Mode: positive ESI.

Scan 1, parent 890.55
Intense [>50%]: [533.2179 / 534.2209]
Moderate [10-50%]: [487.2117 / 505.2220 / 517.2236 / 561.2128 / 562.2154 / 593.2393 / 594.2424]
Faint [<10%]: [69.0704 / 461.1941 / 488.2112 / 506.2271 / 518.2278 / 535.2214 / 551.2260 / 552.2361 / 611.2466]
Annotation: Likely formula C54H72N4O7 ([M+H]+, ion C54H73N4O7+). Class: Tetrapyrroles and derivatives. What was isolated is the M+1 isotope of that ion. Eluted at 10.8 min.

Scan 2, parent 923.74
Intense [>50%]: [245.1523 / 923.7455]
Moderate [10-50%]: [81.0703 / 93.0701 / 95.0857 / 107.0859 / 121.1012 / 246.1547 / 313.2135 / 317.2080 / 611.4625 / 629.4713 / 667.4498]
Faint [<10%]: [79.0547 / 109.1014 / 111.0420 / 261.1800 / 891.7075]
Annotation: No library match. No confident formula. By mass alone: 109.1014 C8H13+, 107.0859 C8H11+, 95.0857 C7H11+, 93.0701 C7H9+, 81.0703 C6H9+, 79.0547 C6H7+. Eluted at 10.9 min.

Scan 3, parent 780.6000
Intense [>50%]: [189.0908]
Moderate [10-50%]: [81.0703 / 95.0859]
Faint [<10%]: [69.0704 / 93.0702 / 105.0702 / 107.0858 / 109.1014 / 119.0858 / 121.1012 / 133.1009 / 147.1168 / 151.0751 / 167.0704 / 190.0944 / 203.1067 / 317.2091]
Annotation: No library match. No confident formula. By mass alone: 167.0704 C9H11O3+, 147.1168 C11H15+, 109.1014 C8H13+, 107.0858 C8H11+, 95.0859 C7H11+, 93.0702 C7H9+, 81.0703 C6H9+. Eluted at 10.9 min.

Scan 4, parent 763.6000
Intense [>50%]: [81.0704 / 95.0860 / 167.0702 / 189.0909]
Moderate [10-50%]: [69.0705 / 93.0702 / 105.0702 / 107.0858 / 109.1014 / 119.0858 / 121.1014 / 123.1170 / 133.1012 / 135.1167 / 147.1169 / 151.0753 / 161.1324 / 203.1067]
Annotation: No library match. No confident formula. By mass alone: 161.1324 C12H17+, 147.1169 C11H15+, 123.1170 C9H15+, 119.0858 C9H11+, 109.1014 C8H13+, 107.0858 C8H11+, 105.0702 C8H9+, 95.0860 C7H11+, 93.0702 C7H9+, 81.0704 C6H9+. Eluted at 11.0 min.

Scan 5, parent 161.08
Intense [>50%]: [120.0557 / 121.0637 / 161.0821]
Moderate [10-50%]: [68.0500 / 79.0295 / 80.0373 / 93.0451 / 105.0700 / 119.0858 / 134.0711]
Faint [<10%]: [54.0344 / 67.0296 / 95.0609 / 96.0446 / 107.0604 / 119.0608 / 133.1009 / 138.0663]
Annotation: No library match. No confident formula. By mass alone: 107.0604 C6H7N2+, 96.0446 C5H6NO+, 95.0609 C5H7N2+, 93.0451 C5H5N2+, 79.0295 C4H3N2+, 68.0500 C4H6N+, 67.0296 C3H3N2+. Eluted at 10.8 min.

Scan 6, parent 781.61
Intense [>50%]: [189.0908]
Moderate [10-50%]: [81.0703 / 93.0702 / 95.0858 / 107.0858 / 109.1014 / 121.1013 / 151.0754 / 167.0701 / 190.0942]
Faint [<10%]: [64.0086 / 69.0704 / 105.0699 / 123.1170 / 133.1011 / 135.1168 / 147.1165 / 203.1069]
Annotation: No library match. No confident formula. By mass alone: 147.1165 C11H15+, 123.1170 C9H15+, 109.1014 C8H13+, 107.0858 C8H11+, 105.0699 C8H9+, 95.0858 C7H11+, 93.0702 C7H9+, 81.0703 C6H9+, 69.0704 C5H9+. Eluted at 10.9 min.

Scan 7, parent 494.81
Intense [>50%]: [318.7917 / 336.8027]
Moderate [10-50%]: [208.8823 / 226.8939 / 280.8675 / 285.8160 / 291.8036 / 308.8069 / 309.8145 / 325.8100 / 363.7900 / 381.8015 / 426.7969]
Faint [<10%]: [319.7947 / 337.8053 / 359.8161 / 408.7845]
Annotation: Likely inorganic or metal-containing ion. Eluted at 10.9 min.

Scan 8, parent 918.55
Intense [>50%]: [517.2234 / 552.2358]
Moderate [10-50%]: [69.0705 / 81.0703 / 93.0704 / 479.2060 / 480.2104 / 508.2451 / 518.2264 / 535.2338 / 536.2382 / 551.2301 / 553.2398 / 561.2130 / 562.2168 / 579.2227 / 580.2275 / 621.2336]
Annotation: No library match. No confident formula. By mass alone: 93.0704 C7H9+, 81.0703 C6H9+. Eluted at 10.9 min.

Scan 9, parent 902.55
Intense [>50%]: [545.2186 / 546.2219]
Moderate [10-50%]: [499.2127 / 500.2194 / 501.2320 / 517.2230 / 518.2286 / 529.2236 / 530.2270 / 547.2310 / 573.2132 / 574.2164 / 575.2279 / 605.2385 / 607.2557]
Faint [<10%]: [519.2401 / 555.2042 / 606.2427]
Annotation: Likely formula C55H72N4O7 ([M+H]+, ion C55H73N4O7+). What was isolated is the M+1 isotope of that ion. Eluted at 10.9 min.

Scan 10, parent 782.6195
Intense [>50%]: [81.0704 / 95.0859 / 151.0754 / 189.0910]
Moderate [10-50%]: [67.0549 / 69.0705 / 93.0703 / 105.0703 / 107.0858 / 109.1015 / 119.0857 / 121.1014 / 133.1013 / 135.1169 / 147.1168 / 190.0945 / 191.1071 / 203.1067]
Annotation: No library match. No confident formula. By mass alone: 147.1168 C11H15+, 119.0857 C9H11+, 109.1015 C8H13+, 107.0858 C8H11+, 105.0703 C8H9+, 95.0859 C7H11+, 93.0703 C7H9+, 81.0704 C6H9+. Eluted at 11.0 min.

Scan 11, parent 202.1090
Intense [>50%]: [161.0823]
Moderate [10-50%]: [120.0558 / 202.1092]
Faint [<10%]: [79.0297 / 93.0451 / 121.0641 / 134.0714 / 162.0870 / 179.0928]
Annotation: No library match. No confident formula. By mass alone: 161.0823 C8H9N4+, 120.0558 C6H6N3+, 93.0451 C5H5N2+. Eluted at 11.0 min.

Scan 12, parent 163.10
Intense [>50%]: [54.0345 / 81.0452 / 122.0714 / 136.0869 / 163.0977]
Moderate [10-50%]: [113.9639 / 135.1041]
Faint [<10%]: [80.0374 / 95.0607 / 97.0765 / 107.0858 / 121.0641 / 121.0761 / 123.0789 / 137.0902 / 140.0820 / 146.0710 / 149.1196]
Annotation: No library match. No confident formula. By mass alone: 107.0858 C8H11+, 95.0607 C5H7N2+, 81.0452 C4H5N2+. Eluted at 10.9 min.

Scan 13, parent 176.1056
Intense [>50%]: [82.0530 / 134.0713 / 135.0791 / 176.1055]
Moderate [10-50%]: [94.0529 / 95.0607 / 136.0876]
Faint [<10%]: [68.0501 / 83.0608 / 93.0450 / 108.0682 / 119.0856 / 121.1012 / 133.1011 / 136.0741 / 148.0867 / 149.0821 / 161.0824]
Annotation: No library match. No confident formula. By mass alone: 161.0824 C8H9N4+, 149.0821 C7H9N4+, 148.0867 C8H10N3+, 134.0713 C7H8N3+, 119.0856 C9H11+. Eluted at 10.8 min.

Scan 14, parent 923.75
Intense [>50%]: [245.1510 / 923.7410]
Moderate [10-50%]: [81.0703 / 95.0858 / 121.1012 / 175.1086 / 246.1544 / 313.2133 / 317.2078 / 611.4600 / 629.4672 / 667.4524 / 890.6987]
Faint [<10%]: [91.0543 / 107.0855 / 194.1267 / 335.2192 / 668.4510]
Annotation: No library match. No confident formula. By mass alone: 107.0855 C8H11+, 95.0858 C7H11+, 91.0543 C7H7+, 81.0703 C6H9+. Eluted at 10.9 min.

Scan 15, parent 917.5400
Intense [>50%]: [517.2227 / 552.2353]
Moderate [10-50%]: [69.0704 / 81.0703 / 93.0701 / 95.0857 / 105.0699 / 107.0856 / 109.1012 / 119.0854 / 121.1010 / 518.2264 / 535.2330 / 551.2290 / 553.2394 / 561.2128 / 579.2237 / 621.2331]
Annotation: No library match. No confident formula. By mass alone: 119.0854 C9H11+, 109.1012 C8H13+, 107.0856 C8H11+, 105.0699 C8H9+, 95.0857 C7H11+, 93.0701 C7H9+, 81.0703 C6H9+, 69.0704 C5H9+. Eluted at 10.9 min.

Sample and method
Sample origin: Euphorbiaceae
Mass spectrometer: Q-Exactive Plus
Preparation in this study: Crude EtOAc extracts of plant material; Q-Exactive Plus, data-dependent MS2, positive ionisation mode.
Method: Q-Exactive Plus, ddMS2, positive mode
Setting: New Caledonia
Material: plant crude extract
Extract: ethyl acetate
Data set: New Caledonian Euphorbiaceae part1
